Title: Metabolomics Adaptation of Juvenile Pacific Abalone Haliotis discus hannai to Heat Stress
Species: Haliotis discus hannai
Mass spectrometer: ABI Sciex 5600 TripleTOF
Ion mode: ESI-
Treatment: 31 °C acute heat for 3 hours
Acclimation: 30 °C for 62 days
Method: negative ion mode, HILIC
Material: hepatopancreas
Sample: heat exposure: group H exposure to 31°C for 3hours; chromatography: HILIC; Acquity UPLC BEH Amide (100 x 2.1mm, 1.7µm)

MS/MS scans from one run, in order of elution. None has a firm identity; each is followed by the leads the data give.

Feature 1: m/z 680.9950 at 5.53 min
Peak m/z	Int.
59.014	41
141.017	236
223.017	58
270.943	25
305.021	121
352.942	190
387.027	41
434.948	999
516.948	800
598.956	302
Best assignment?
Reads as inorganic or metal-containing ion.

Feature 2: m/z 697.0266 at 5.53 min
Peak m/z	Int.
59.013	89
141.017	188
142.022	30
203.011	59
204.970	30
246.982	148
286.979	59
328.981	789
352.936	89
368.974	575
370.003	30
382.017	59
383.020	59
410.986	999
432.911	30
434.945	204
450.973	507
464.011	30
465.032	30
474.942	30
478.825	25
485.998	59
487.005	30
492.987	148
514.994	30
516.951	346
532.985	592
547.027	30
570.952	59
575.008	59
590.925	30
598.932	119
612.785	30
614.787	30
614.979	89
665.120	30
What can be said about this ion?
Reads as inorganic or metal-containing ion.

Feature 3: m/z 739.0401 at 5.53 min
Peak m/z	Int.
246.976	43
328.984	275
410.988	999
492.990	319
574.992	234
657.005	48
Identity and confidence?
Ranked ion formulas (unconfirmed): C32H19O21-, score 0.14. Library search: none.

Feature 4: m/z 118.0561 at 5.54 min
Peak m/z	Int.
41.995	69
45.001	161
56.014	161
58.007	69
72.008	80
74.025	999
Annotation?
Formula: undetermined. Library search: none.

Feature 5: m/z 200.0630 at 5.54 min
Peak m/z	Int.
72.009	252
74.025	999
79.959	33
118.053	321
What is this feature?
Formula: undetermined. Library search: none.

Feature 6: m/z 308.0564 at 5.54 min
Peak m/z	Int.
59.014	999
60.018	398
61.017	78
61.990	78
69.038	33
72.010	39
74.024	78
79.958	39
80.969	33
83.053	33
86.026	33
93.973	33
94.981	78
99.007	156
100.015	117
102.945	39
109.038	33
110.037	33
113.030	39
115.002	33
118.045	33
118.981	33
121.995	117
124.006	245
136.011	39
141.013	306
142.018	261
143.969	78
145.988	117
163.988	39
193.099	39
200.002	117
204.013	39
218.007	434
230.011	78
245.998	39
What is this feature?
By mass alone: 74.024 C2H4NO2-, 59.014 C2H3O2-. Formula: undetermined. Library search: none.

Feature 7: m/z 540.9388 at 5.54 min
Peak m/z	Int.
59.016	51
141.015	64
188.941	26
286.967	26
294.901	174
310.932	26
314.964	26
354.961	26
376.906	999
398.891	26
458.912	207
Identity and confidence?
Reads as inorganic or metal-containing ion.

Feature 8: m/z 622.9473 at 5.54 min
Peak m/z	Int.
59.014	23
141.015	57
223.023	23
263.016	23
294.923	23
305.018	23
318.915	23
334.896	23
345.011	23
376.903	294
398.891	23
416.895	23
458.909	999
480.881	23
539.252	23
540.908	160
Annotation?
Reads as inorganic or metal-containing ion.
